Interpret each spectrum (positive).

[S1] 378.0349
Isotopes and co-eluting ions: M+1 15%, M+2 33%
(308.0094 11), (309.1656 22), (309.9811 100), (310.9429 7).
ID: Reads as inorganic or metal-containing ion. Confidence 0.80. Elutes at 1.2 min. Energy setting: 35.

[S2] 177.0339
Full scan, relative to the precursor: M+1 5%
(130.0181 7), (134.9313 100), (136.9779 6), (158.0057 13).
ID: Reads as inorganic or metal-containing ion. A better scan would help confirm this. Confidence 0.78. Elutes at 1.1 min. Energy setting: 35.

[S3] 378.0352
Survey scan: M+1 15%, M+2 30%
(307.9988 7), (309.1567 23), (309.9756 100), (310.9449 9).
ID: Reads as inorganic or metal-containing ion. A better scan would help confirm this. Confidence 0.78. Elutes at 1.2 min. Energy setting: 35.

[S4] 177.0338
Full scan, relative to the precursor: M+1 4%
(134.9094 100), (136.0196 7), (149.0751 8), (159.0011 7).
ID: Reads as inorganic or metal-containing ion. A better scan would help confirm this. Confidence 0.78. Elutes at 1.4 min. Energy setting: 35.

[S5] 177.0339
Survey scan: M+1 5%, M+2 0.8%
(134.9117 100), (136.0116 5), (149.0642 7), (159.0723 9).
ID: Reads as inorganic or metal-containing ion. A better scan would help confirm this. Confidence 0.78. Elutes at 1.4 min. Energy setting: 35.

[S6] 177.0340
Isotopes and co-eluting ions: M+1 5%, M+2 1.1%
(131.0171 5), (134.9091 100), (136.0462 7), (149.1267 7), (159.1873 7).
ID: Reads as inorganic or metal-containing ion. A better scan would help confirm this. Confidence 0.78. Elutes at 1.2 min. Energy setting: 35.

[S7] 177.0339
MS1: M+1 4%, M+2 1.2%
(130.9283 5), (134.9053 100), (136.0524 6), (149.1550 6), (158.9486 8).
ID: Reads as inorganic or metal-containing ion. A better scan would help confirm this. Confidence 0.78. Elutes at 1.4 min. Energy setting: 35.

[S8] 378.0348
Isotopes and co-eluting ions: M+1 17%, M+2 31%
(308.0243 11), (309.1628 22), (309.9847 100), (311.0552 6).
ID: Reads as inorganic or metal-containing ion. A better scan would help confirm this. Confidence 0.78. Elutes at 1.1 min. Energy setting: 35.

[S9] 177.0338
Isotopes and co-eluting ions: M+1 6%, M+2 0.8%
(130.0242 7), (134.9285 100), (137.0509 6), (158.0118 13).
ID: Reads as inorganic or metal-containing ion. Confidence 0.80. Elutes at 1.1 min. Energy setting: 35.

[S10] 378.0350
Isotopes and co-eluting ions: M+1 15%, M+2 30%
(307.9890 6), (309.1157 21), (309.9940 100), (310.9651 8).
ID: Reads as inorganic or metal-containing ion. A better scan would help confirm this. Confidence 0.78. Elutes at 1.4 min. Energy setting: 35.

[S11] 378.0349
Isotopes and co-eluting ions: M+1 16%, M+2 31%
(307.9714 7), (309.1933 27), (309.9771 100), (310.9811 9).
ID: Reads as inorganic or metal-containing ion. Confidence 0.80. Elutes at 1.1 min. Energy setting: 35.

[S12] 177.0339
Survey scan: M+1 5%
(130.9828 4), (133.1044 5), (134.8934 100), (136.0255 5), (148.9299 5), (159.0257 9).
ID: Reads as inorganic or metal-containing ion. A better scan would help confirm this. Confidence 0.78. Elutes at 1.3 min. Energy setting: 35.

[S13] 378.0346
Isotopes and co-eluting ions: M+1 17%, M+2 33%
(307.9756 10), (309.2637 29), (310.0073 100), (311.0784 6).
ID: Reads as inorganic or metal-containing ion. A better scan would help confirm this. Confidence 0.78. Elutes at 1.3 min. Energy setting: 35.

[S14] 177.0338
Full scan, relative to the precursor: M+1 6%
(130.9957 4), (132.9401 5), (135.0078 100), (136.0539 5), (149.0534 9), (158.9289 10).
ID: Reads as inorganic or metal-containing ion. A better scan would help confirm this. Confidence 0.78. Elutes at 1.3 min. Energy setting: 35.

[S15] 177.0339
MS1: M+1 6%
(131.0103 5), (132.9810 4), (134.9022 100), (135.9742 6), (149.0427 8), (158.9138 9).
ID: Reads as inorganic or metal-containing ion. A better scan would help confirm this. Confidence 0.78. Elutes at 1.2 min. Energy setting: 35.

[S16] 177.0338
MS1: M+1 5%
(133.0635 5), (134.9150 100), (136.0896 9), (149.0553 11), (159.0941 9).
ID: Reads as inorganic or metal-containing ion. A better scan would help confirm this. Confidence 0.78. Elutes at 1.5 min. Energy setting: 35.

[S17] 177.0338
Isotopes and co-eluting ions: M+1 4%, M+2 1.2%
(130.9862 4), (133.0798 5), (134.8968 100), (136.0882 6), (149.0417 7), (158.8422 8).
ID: Reads as inorganic or metal-containing ion. Confidence 0.65. Elutes at 1.1 min. Energy setting: 35.

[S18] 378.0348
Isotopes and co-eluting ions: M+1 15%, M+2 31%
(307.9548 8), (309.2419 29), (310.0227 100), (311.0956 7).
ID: Reads as inorganic or metal-containing ion. A better scan would help confirm this. Confidence 0.78. Elutes at 1.5 min. Energy setting: 35.

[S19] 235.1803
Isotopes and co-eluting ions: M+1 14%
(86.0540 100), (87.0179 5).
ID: Best ion formula, uncertain: C14H23N2O+. A better scan would help confirm this. Some main peaks are unassigned, so the spectrum may be mixed. Elutes at 1.5 min. Energy setting: 35.

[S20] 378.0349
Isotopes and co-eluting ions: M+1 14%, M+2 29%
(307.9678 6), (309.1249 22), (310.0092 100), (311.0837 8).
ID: Reads as inorganic or metal-containing ion. A better scan would help confirm this. Confidence 0.78. Elutes at 1.4 min. Energy setting: 35.

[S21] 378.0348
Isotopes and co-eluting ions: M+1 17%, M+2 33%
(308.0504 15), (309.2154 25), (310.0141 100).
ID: Reads as inorganic or metal-containing ion. A better scan would help confirm this. Confidence 0.78. Elutes at 1.2 min. Energy setting: 35.

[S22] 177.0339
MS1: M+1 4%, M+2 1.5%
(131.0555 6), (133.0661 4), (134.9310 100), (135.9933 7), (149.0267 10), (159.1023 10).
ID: Reads as inorganic or metal-containing ion. A better scan would help confirm this. Confidence 0.78. Elutes at 1.2 min. Energy setting: 35.

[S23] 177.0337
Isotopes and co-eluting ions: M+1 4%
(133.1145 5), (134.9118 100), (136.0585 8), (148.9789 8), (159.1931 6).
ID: Reads as inorganic or metal-containing ion. A better scan would help confirm this. Confidence 0.78. Elutes at 1.3 min. Energy setting: 35.

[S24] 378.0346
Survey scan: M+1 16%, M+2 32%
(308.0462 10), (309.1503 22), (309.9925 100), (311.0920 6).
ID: Reads as inorganic or metal-containing ion. A better scan would help confirm this. Confidence 0.78. Elutes at 1.4 min. Energy setting: 35.

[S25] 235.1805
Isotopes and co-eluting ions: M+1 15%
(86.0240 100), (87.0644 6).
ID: Best ion formula, uncertain: C14H23N2O+. Some main peaks are unassigned, so the spectrum may be mixed. Elutes at 1.4 min. Energy setting: 35.

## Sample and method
Listed for the study as a whole: Jatropha curcas, blank sample
MS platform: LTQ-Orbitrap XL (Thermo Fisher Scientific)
This injection: dev stage: stage 4; organism: Jatropha curcas; isolate: KDRI2022_SE15_JC0004; tissue: fruit
Study: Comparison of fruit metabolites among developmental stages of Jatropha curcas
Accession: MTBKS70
